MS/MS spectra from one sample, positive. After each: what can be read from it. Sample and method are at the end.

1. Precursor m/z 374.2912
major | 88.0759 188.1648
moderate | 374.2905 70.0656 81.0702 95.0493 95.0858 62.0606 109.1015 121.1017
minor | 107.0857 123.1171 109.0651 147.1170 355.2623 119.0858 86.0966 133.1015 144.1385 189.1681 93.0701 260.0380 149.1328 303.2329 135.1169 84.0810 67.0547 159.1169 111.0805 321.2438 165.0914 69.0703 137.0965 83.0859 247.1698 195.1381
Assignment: Ion formula probably C20H40NO5+. The call may need more than this one scan. Elutes at 205 s.
Annotated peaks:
  374.2905 = C20H40NO5+ (precursor)
  321.2438 = C20H33O3+ loss of 2 H2O + NH3
  303.2329 = C20H31O2+ loss of H9NO3
  188.1648 = C10H22NO2+
  159.1169 = C12H15+
  149.1328 = C11H17+
  147.1170 = C11H15+
  135.1169 = C10H15+
  133.1015 = C10H13+
  123.1171 = C9H15+
  121.1017 = C9H13+
  119.0858 = C9H11+
  111.0805 = C7H11O+
  109.1015 = C8H13+
  109.0651 = C7H9O+
  107.0857 = C8H11+
  95.0858 = C7H11+
  95.0493 = C6H7O+
  93.0701 = C7H9+
  81.0702 = C6H9+
  67.0547 = C5H7+

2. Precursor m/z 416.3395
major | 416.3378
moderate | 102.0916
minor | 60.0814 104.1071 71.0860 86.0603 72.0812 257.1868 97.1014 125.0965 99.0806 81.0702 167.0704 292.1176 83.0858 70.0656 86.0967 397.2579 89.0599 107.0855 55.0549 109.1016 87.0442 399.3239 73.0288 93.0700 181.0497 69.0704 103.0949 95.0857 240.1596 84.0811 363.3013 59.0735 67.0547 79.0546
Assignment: Ion formula probably C23H46NO5+. This scan alone may not settle the call. Elutes at 206 s.
Annotated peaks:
  416.3378 = C23H46NO5+ (precursor)
  167.0704 = C9H11O3+
  125.0965 = C8H13O+
  109.1016 = C8H13+
  107.0855 = C8H11+
  104.1071 = C5H14NO+
  102.0916 = C5H12NO+
  99.0806 = C6H11O+
  97.1014 = C7H13+
  95.0857 = C7H11+
  93.0700 = C7H9+
  87.0442 = C4H7O2+
  86.0967 = C5H12N+
  86.0603 = C4H8NO+
  84.0811 = C5H10N+
  83.0858 = C6H11+
  81.0702 = C6H9+
  73.0288 = C3H5O2+
  72.0812 = C4H10N+
  71.0860 = C5H11+
  70.0656 = C4H8N+
  69.0704 = C5H9+
  67.0547 = C5H7+
  60.0814 = C3H10N+
  55.0549 = C4H7+

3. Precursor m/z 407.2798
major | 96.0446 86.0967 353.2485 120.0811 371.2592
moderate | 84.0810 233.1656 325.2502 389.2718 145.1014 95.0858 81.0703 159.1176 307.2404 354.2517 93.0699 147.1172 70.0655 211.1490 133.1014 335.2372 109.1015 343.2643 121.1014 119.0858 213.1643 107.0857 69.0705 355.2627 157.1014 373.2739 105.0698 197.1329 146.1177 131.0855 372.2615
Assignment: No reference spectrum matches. No formula scored well. Neutral losses: 2 H2O to 371.2592, 3 H2O to 353.2485, CH2O2 + H2O to 343.2643. Fragments with one fitting formula: 159.1176 C12H15+, 157.1014 C12H13+, 147.1172 C11H15+, 145.1014 C11H13+, 133.1014 C10H13+, 131.0855 C10H11+, 121.1014 C9H13+, 119.0858 C9H11+, 109.1015 C8H13+, 107.0857 C8H11+, 105.0698 C8H9+, 95.0858 C7H11+, 93.0699 C7H9+, 86.0967 C5H12N+, 84.0810 C5H10N+, 81.0703 C6H9+, 70.0655 C4H8N+, 69.0705 C5H9+. Commonly read as 86.0967 (leucine or isoleucine immonium), 84.0810 (lysine or pipecolate immonium), 70.0655 (proline immonium), though other structures fit. Elutes at 206 s.

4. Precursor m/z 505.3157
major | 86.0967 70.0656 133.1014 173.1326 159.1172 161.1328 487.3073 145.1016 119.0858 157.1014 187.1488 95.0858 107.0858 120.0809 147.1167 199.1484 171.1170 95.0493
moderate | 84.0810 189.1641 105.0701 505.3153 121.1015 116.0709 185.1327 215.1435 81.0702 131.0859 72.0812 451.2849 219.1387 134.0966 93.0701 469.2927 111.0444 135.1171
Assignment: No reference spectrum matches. No formula scored well. Neutral losses: H2O to 487.3073, 3 H2O to 451.2849. Fragments with one fitting formula: 173.1326 C13H17+, 171.1170 C13H15+, 161.1328 C12H17+, 159.1172 C12H15+, 157.1014 C12H13+, 147.1167 C11H15+, 145.1016 C11H13+, 135.1171 C10H15+, 134.0966 C9H12N+, 133.1014 C10H13+, 131.0859 C10H11+, 121.1015 C9H13+, 119.0858 C9H11+, 116.0709 C5H10NO2+, 111.0444 C6H7O2+, 107.0858 C8H11+, 105.0701 C8H9+, 95.0858 C7H11+, 93.0701 C7H9+, 86.0967 C5H12N+, 84.0810 C5H10N+, 81.0702 C6H9+, 72.0812 C4H10N+, 70.0656 C4H8N+. Commonly read as 86.0967 (leucine or isoleucine immonium), 84.0810 (lysine or pipecolate immonium), 70.0656 (proline immonium), though other structures fit. Elutes at 207 s.

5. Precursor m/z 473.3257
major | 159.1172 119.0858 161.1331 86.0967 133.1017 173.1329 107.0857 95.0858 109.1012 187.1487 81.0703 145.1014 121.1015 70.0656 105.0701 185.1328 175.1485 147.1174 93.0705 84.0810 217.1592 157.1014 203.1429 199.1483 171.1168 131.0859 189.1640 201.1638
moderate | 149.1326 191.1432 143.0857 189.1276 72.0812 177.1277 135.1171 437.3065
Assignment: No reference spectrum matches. No formula scored well. Neutral losses: 2 H2O to 437.3065. Fragments with one fitting formula: 173.1329 C13H17+, 171.1168 C13H15+, 161.1331 C12H17+, 159.1172 C12H15+, 157.1014 C12H13+, 149.1326 C11H17+, 147.1174 C11H15+, 145.1014 C11H13+, 143.0857 C11H11+, 135.1171 C10H15+, 133.1017 C10H13+, 131.0859 C10H11+, 121.1015 C9H13+, 119.0858 C9H11+, 109.1012 C8H13+, 107.0857 C8H11+, 105.0701 C8H9+, 95.0858 C7H11+, 93.0705 C7H9+, 86.0967 C5H12N+, 84.0810 C5H10N+, 81.0703 C6H9+, 72.0812 C4H10N+, 70.0656 C4H8N+. Commonly read as 86.0967 (leucine or isoleucine immonium), 84.0810 (lysine or pipecolate immonium), 70.0656 (proline immonium), though other structures fit. Elutes at 207 s.

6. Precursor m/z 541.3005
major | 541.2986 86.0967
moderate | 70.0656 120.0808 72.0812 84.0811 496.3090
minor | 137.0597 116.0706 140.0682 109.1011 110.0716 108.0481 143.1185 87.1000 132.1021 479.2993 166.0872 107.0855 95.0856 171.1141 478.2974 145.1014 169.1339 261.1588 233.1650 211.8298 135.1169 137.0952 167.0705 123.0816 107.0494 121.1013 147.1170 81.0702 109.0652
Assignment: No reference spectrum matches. No formula scored well. Fragments with one fitting formula: 143.1185 C7H15N2O+, 116.0706 C5H10NO2+, 109.1011 C8H13+, 86.0967 C5H12N+, 84.0811 C5H10N+, 72.0812 C4H10N+, 70.0656 C4H8N+. Commonly read as 86.0967 (leucine or isoleucine immonium), 84.0811 (lysine or pipecolate immonium), 70.0656 (proline immonium), though other structures fit. Elutes at 208 s.

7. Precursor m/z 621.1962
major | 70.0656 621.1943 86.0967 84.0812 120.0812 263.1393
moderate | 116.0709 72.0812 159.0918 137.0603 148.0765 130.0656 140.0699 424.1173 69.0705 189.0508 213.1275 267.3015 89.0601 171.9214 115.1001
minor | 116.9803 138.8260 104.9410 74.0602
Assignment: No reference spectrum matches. Ranked ion formulas (unconfirmed): C21H37N2O19+ (score 0.14, explains 93%). Fragments with one fitting formula: 159.0918 C10H11N2+, 130.0656 C9H8N+, 116.0709 C5H10NO2+, 89.0601 C4H9O2+, 86.0967 C5H12N+, 84.0812 C5H10N+, 74.0602 C3H8NO+, 72.0812 C4H10N+, 70.0656 C4H8N+, 69.0705 C5H9+. Commonly read as 159.0918 (tryptophan immonium), 86.0967 (leucine or isoleucine immonium), 84.0812 (lysine or pipecolate immonium), though other structures fit. Elutes at 209 s.

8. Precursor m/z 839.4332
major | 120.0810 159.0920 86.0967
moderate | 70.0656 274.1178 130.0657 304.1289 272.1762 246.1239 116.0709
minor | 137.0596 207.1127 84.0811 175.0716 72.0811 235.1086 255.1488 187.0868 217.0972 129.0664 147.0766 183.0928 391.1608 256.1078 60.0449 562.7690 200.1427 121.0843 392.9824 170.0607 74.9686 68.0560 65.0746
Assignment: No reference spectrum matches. No formula scored well. Fragments with one fitting formula: 159.0920 C10H11N2+, 130.0657 C9H8N+, 116.0709 C5H10NO2+, 86.0967 C5H12N+, 84.0811 C5H10N+, 72.0811 C4H10N+, 70.0656 C4H8N+. Commonly read as 159.0920 (tryptophan immonium), 130.0657 (indole methylene), 86.0967 (leucine or isoleucine immonium), though other structures fit. Elutes at 209 s.

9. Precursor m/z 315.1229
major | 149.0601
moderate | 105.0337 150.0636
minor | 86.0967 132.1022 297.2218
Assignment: [M+H]+ of C18H18O5; best candidate, uncertain: Diethylene glycol dibenzoate, O=C(OCCOCCOC(=O)c1ccccc1)c1ccccc1. Elutes at 210 s.
Annotated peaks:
  149.0601 = C9H9O2+
  105.0337 = C7H5O+
Candidates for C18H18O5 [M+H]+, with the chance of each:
  Diethylene glycol dibenzoate, O=C(OCCOCCOC(=O)c1ccccc1)c1ccccc1, p=52%
  something else, p=48%

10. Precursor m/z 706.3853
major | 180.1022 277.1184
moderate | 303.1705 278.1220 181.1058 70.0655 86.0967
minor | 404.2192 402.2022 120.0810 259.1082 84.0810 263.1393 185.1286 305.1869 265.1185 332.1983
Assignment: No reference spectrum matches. No formula scored well. Fragments with one fitting formula: 86.0967 C5H12N+, 70.0655 C4H8N+. Elutes at 210 s.

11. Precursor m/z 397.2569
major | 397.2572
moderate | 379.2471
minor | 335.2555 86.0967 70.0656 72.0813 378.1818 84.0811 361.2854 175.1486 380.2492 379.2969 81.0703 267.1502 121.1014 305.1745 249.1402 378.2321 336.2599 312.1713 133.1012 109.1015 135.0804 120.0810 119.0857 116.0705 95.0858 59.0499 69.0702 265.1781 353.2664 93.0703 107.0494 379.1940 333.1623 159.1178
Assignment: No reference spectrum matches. No formula scored well. Neutral losses: H2O to 379.2471. Fragments with one fitting formula: 133.1012 C10H13+, 121.1014 C9H13+, 119.0857 C9H11+, 116.0705 C5H10NO2+, 109.1015 C8H13+, 95.0858 C7H11+, 86.0967 C5H12N+, 84.0811 C5H10N+, 81.0703 C6H9+, 72.0813 C4H10N+, 70.0656 C4H8N+, 69.0702 C5H9+, 59.0499 C3H7O+. Commonly read as 86.0967 (leucine or isoleucine immonium), 84.0811 (lysine or pipecolate immonium), 70.0656 (proline immonium), though other structures fit. Elutes at 210 s.

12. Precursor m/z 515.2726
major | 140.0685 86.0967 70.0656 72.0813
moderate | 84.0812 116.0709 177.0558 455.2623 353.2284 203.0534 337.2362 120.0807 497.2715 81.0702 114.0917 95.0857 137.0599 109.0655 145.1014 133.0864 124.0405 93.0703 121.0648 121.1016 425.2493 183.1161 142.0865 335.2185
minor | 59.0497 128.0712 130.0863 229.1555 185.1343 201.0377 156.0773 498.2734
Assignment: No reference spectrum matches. No formula scored well. Fragments with one fitting formula: 145.1014 C11H13+, 133.0864 C6H13O3+, 128.0712 C6H10NO2+, 121.1016 C9H13+, 116.0709 C5H10NO2+, 114.0917 C6H12NO+, 109.0655 C7H9O+, 95.0857 C7H11+, 93.0703 C7H9+, 86.0967 C5H12N+, 84.0812 C5H10N+, 81.0702 C6H9+, 72.0813 C4H10N+, 70.0656 C4H8N+, 59.0497 C3H7O+. Commonly read as 86.0967 (leucine or isoleucine immonium), 84.0812 (lysine or pipecolate immonium), 70.0656 (proline immonium), though other structures fit. Elutes at 210 s.

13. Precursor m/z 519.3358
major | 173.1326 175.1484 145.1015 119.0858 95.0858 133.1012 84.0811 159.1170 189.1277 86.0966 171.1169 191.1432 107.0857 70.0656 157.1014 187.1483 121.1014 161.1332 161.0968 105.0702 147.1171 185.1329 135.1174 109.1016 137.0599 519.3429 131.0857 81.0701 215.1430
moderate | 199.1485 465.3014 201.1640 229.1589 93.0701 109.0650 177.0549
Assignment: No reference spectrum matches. No formula scored well. Fragments with one fitting formula: 173.1326 C13H17+, 171.1169 C13H15+, 161.1332 C12H17+, 159.1170 C12H15+, 157.1014 C12H13+, 147.1171 C11H15+, 145.1015 C11H13+, 135.1174 C10H15+, 133.1012 C10H13+, 131.0857 C10H11+, 121.1014 C9H13+, 119.0858 C9H11+, 109.1016 C8H13+, 107.0857 C8H11+, 105.0702 C8H9+, 95.0858 C7H11+, 93.0701 C7H9+, 86.0966 C5H12N+, 84.0811 C5H10N+, 81.0701 C6H9+, 70.0656 C4H8N+. Commonly read as 86.0966 (leucine or isoleucine immonium), 84.0811 (lysine or pipecolate immonium), 70.0656 (proline immonium), though other structures fit. Elutes at 211 s.

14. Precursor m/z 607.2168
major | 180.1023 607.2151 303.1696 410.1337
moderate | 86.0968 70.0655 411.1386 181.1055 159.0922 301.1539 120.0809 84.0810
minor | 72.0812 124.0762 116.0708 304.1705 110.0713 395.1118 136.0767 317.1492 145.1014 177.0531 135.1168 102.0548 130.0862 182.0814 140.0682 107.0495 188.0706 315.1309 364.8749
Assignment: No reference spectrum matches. No formula scored well. Fragments with one fitting formula: 159.0922 C10H11N2+, 124.0762 C7H10NO+, 116.0708 C5H10NO2+, 86.0968 C5H12N+, 84.0810 C5H10N+, 72.0812 C4H10N+, 70.0655 C4H8N+. Commonly read as 86.0968 (leucine or isoleucine immonium), 70.0655 (proline immonium), though other structures fit. Elutes at 211 s.

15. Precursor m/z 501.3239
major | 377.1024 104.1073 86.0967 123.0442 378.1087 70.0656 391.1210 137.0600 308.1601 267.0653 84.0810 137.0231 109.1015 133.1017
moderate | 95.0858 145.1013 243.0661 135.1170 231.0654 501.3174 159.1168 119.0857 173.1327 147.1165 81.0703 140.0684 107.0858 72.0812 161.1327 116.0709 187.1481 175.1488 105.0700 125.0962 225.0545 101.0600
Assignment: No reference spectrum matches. No formula scored well. Fragments with one fitting formula: 173.1327 C13H17+, 161.1327 C12H17+, 159.1168 C12H15+, 147.1165 C11H15+, 145.1013 C11H13+, 135.1170 C10H15+, 133.1017 C10H13+, 119.0857 C9H11+, 116.0709 C5H10NO2+, 109.1015 C8H13+, 107.0858 C8H11+, 105.0700 C8H9+, 104.1073 C5H14NO+, 101.0600 C5H9O2+, 95.0858 C7H11+, 86.0967 C5H12N+, 84.0810 C5H10N+, 81.0703 C6H9+, 72.0812 C4H10N+, 70.0656 C4H8N+. Commonly read as 104.1073 (choline), 86.0967 (leucine or isoleucine immonium), 84.0810 (lysine or pipecolate immonium), though other structures fit. Elutes at 211 s.

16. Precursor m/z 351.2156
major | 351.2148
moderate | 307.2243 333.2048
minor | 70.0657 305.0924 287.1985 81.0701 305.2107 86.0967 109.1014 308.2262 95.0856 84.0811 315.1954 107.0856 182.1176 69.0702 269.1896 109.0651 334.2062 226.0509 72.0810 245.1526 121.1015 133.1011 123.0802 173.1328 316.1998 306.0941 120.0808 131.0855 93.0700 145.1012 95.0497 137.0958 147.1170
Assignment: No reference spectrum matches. No formula scored well. Neutral losses: H2O to 333.2048, 2 H2O to 315.1954, CH2O2 to 305.2107, CH2O2 + H2O to 287.1985. Fragments with one fitting formula: 173.1328 C13H17+, 147.1170 C11H15+, 145.1012 C11H13+, 133.1011 C10H13+, 131.0855 C10H11+, 121.1015 C9H13+, 109.1014 C8H13+, 109.0651 C7H9O+, 107.0856 C8H11+, 95.0856 C7H11+, 95.0497 C6H7O+, 93.0700 C7H9+, 86.0967 C5H12N+, 84.0811 C5H10N+, 81.0701 C6H9+, 72.0810 C4H10N+, 70.0657 C4H8N+, 69.0702 C5H9+. Commonly read as 86.0967 (leucine or isoleucine immonium), 84.0811 (lysine or pipecolate immonium), 70.0657 (proline immonium), though other structures fit. Elutes at 212 s.

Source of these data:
Organism or sample type: Mus musculus
MS platform: QExactive
Preparation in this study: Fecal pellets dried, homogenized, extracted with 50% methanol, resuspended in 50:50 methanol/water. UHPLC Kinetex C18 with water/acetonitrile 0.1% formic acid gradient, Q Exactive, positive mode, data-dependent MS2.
Strain: DBA/2J
Material: feces
Time: 1 week
Project: Mouse Paroxetine administration
Accession: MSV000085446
